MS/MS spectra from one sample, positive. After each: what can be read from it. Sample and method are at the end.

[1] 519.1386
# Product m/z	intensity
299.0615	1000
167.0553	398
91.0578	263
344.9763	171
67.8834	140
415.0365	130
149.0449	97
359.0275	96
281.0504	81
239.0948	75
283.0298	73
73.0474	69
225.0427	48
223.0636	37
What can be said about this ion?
Reads as siloxane background ion. RT 658 s.

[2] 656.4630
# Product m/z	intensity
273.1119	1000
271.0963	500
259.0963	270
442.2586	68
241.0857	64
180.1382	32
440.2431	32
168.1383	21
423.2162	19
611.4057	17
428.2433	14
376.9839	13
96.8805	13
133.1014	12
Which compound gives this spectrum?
Tentative formulas, best first: C38H62N3O6+ (89% of fragment height). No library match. RT 606 s.

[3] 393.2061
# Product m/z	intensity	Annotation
172.1153	1000	C9H18NS+
116.0530	720	C5H10NS+
57.0706	365	C4H9+
204.0875	203	C9H18NS2+
59.9910	152	CH2NS+
89.0426	45	C4H9S+
55.0550	32
156.1383	28
393.2088	27	precursor
128.1435	23
What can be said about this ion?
Likely formula C18H36N2OS3 ([M+H]+, ion C18H37N2OS3+). RT 666 s.
Ranked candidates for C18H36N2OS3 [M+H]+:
  CCCCN(CCCC)C(=O)SSC(=S)N(CCCC)CCCC (in silico) 0.16
  CCCCN(CCCC)C(=S)S(=O)C(=S)N(CCCC)CCCC (in silico) 0.03
  other 0.81

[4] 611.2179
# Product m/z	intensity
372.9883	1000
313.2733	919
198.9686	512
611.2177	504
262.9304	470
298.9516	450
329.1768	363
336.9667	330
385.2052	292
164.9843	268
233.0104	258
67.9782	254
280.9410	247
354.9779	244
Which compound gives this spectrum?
Formula: undetermined. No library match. RT 584 s.

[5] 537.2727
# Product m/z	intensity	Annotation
537.2726	1000	precursor
237.2211	721	C16H29O+
311.2578	503	C19H35O3+
109.0287	487	C6H5O2+
81.0704	451	C6H9+
191.0008	436	C6H7O5S+
111.0443	405	C6H7O2+
83.0861	374	C6H11+
127.0391	373	C6H7O3+
219.2106	364	C16H27+
121.1014	352	C9H13+
95.0860	348	C7H11+
135.1168	290	C10H15+
85.0289	289	C4H5O2+
Identity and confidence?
Tentative composition C25H45O10S+. This ion alone may not settle the call. RT 607 s.

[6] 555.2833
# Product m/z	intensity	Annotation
237.2211	1000	C16H29O+
311.2578	797	C19H35O3+
219.2107	722	C16H27+
121.1013	402	C9H13+
135.1168	349	C10H15+
81.0704	249	C6H9+
149.1324	217	C11H17+
95.0860	216	C7H11+
255.2319	214	C16H31O2+
83.0861	213	C6H11+
329.2679	193
97.1016	187	C7H13+
69.0706	184	C5H9+
123.1171	154	C9H15+
Identity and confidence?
Likely formula C25H46O11S ([M+H]+, ion C25H47O11S+). Likely class: Glycerolipids. RT 607 s.

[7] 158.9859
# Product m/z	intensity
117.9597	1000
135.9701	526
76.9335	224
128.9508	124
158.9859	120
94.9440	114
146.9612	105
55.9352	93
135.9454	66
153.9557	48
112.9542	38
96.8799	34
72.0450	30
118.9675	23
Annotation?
Reads as inorganic or metal-containing ion. RT 629 s.

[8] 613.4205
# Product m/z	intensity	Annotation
273.1118	1000	C16H17O4+
374.9885	407
313.2733	314	C19H37O3+
271.0962	300	C16H15O4+
314.9675	215
392.9992	139
259.0963	122	C15H15O4+
300.9520	102
200.9691	102
235.0109	99
338.9676	87
166.9848	79
553.1979	72
272.9570	71
Best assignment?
Likely formula C36H56N2O6 ([M+H]+, ion C36H57N2O6+). RT 625 s.
Ranked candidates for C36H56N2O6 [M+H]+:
  COc1cc(CNC(=O)CCCCCCC(C)C)cc(-c2cc(CNC(=O)CCCCCCC(C)C)cc(OC)c2O)c1O (in silico) 0.18
  other 0.82

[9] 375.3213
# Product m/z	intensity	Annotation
173.1172	1000	C9H17O3+
109.1015	786	C8H13+
172.1331	707	C9H18NO2+
107.0857	590	C8H11+
125.0961	531	C8H13O+
79.0548	501	C6H7+
135.0804	407	C9H11O+
67.0549	359	C5H7+
81.0704	307	C6H9+
93.0704	303	C7H9+
96.8791	173
83.0861	161	C6H11+
111.0806	158	C7H11O+
170.1173	151	C9H16NO2+
Identity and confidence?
Tentative composition C20H43N2O4+. This ion alone may not settle the call. RT 612 s.

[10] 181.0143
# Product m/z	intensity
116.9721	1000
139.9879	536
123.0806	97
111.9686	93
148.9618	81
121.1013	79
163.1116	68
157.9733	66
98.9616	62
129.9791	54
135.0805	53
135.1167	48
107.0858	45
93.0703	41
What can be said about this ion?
Reads as inorganic or metal-containing ion. RT 576 s.

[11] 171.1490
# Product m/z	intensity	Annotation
171.1490	1000	precursor
89.0714	606	C3H9N2O+
72.0450	334	C3H6NO+
83.0861	98	C6H11+
55.0550	39	C4H7+
147.9449	32
69.0705	26	C5H9+
111.0444	18
125.0963	17
111.0808	17
93.0704	15
97.0651	14
96.8786	13
135.1168	12
Annotation?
Tentatively 3-Cyclohexyl-1,1-dimethylurea, CN(C)C(=O)NC1CCCCC1 or a related isomer (C9H18N2O, [M+H]+). RT 625 s.
Ranked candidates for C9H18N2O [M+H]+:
  3-Cyclohexyl-1,1-dimethylurea, CN(C)C(=O)NC1CCCCC1 0.33
  other 0.67

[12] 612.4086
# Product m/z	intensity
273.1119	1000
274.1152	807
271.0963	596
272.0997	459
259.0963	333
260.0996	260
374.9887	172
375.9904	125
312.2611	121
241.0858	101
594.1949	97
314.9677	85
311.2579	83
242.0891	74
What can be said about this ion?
Tentatively 6'',7''-dihydro-5',5'''-dicapsaicin, COc1cc(CNC(=O)CCCCC=CC(C)C)cc(-c2cc(CNC(=O)CCCCCCC(C)C)cc(OC)c2O)c1O (C36H54N2O6, [M+H]+). Likely class: Benzene and substituted derivatives. The selected precursor is its M+1 isotope peak. RT 605 s.

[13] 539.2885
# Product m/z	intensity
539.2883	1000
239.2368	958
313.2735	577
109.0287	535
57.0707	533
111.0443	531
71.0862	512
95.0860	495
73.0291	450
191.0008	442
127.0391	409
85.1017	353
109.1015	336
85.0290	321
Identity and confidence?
Formula: undetermined. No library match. RT 575 s.

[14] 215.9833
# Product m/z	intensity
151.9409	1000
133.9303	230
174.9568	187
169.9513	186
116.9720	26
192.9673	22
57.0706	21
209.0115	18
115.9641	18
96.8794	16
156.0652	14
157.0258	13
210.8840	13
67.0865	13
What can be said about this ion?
Reads as inorganic or metal-containing ion. RT 567 s.

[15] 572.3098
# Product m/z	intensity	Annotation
237.2211	1000	C16H29O+
311.2578	848	C19H35O3+
219.2107	541	C16H27+
329.2683	452	C19H37O4+
135.1169	285	C10H15+
121.1013	282	C9H13+
81.0704	219	C6H9+
95.0860	189	C7H11+
255.2316	188	C16H31O2+
83.0861	161	C6H11+
123.1170	150	C9H15+
149.1326	140	C11H17+
97.1015	119	C7H13+
69.0705	113	C5H9+
Annotation?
Likely the lipid SQMG 16:1 (C25H46O11S, [M+NH4]+). RT 606 s.

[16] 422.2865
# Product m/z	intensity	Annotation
156.1382	1000	C9H18NO+
57.0706	651	C4H9+
100.0761	120	C5H10NO+
377.2289	94
163.0961	62	C7H15O4+
89.0601	42
209.1020	36
87.0445	19
103.0392	17
96.8804	13
133.0857	12
195.1223	12
59.0501	11
401.4554	10
Best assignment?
Tentative composition C22H41NNaO5+. This ion alone may not settle the call. RT 655 s.

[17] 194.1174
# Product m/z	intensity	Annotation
194.1174	1000	precursor
135.0440	355	C8H7O2+
58.0659	121	C3H8N+
149.0596	18	C9H9O2+
176.0701	7
107.0494	6
135.1169	6
Annotation?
Likely formula C11H16NO2 ([M]+, ion C11H16NO2+). RT 634 s.
Ranked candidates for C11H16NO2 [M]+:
  (4-carboxyphenyl)methyl-trimethylazanium, C[N+](C)(C)Cc1ccc(C(=O)O)cc1 0.53
  (3-carboxyphenyl)methyl-trimethylazanium, C[N+](C)(C)Cc1cccc(C(=O)O)c1 0.06
  other 0.41

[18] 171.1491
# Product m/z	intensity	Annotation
171.1490	1000	precursor
89.0714	609	C3H9N2O+
72.0450	355	C3H6NO+
83.0860	116	C6H11+
55.0550	40	C4H7+
69.0705	40	C5H9+
125.0962	30	C8H13O+
107.0859	28	C8H11+
147.9450	27
153.0910	26
111.0443	25
111.0807	25	C7H11O+
93.0703	22
97.0652	18
What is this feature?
Tentatively 3-Cyclohexyl-1,1-dimethylurea, CN(C)C(=O)NC1CCCCC1 or a related isomer (C9H18N2O, [M+H]+). RT 585 s.
Ranked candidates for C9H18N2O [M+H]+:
  3-Cyclohexyl-1,1-dimethylurea, CN(C)C(=O)NC1CCCCC1 0.32
  other 0.68

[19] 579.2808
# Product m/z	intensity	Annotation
353.2659	1000	C19H38NaO4+
579.2805	179	precursor
341.0516	109	C9H18NaO10S+
230.9931	97
249.0039	71
115.0368	71	C3H8NaO3+
149.0208	42
333.2485	17
561.2701	17
212.9824	13
395.2761	13
313.2728	12
Annotation?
Likely the lipid SQMG 16:0 (C25H48O11S, [M+Na]+). RT 581 s.

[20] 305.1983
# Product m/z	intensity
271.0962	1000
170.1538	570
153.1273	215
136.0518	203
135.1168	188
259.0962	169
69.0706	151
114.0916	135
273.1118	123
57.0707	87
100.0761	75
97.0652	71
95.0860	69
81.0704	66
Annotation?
Formula: undetermined. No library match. RT 594 s.

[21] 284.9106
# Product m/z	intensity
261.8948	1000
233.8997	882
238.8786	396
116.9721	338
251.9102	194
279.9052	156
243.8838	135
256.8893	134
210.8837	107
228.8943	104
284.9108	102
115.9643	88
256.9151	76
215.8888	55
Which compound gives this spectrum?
Reads as inorganic or metal-containing ion. RT 563 s.

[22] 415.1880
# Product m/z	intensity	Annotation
415.1880	1000	precursor
172.1153	939	C9H18NS+
116.0530	850	C5H10NS+
57.0706	422	C4H9+
68.0243	221
59.9910	165	CH2NS+
96.8814	34
96.8782	17
243.0717	15
300.1415	14
170.1236	12
147.0096	12
172.9519	12
56.9500	11
Which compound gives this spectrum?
Likely formula C18H36N2OS3 ([M+Na]+, ion C18H36N2NaOS3+). This ion alone may not settle the call. RT 667 s.

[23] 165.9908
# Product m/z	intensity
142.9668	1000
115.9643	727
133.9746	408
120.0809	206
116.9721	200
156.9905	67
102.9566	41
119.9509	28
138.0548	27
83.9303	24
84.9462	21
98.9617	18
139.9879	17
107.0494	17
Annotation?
Reads as inorganic or metal-containing ion. RT 600 s.

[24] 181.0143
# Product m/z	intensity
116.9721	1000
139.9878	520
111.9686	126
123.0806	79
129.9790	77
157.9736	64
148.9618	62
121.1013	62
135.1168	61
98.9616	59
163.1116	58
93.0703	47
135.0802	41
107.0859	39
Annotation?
Reads as inorganic or metal-containing ion. RT 615 s.

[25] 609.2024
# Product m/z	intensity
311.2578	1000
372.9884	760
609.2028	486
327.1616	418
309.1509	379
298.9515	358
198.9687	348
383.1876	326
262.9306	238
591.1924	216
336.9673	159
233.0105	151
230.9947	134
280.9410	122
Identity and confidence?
Mass differences fit H2O to 591.1924. Formula: undetermined. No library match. RT 608 s.

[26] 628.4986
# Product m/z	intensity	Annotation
89.0602	1000	C4H9O2+
133.0859	668	C6H13O3+
415.2532	283
177.1120	194	C8H17O4+
87.0446	56	C4H7O2+
221.1382	40	C10H21O5+
628.4994	21	precursor
327.2006	18
107.0705	18
85.1017	17
313.2741	15
371.2266	15
239.1485	13
283.1752	12
Annotation?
Tentatively CCCCCCCCCCCCCCOCCOCCOCCOCCOCCOCCOCCOCCOCCO or a related isomer (C32H66O10, [M+NH4]+). Likely class: Organooxygen compounds. RT 657 s.
Ranked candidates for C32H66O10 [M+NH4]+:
  CCCCCCCCCCCCCCOCCOCCOCCOCCOCCOCCOCCOCCOCCO 0.66
  other 0.34

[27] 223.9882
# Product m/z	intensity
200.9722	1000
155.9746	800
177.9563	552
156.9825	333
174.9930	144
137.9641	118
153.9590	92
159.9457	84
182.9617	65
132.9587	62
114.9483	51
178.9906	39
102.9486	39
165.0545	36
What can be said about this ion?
Reads as inorganic or metal-containing ion. RT 585 s.

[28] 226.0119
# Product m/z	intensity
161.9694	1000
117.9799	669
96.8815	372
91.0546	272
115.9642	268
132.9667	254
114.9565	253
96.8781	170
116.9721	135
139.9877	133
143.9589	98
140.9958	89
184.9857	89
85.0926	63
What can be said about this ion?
Reads as inorganic or metal-containing ion. RT 669 s.

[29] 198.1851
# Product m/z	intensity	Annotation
198.1851	1000	precursor
58.0295	311	C2H4NO+
128.1071	276	C7H14NO+
142.1226	247	C8H16NO+
114.0916	213	C6H12NO+
83.0861	148	C6H11+
149.1324	146	C11H17+
100.0761	140	C5H10NO+
69.0705	133	C5H9+
71.0862	107	C5H11+
57.0707	102	C4H9+
167.1430	93	C11H19O+
85.1017	82	C6H13+
111.0808	55	C7H11O+
What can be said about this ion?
Likely formula C12H23NO ([M+H]+, ion C12H24NO+). RT 559 s.

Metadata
Method: laboratory 9
Run type: pooled QC
Project: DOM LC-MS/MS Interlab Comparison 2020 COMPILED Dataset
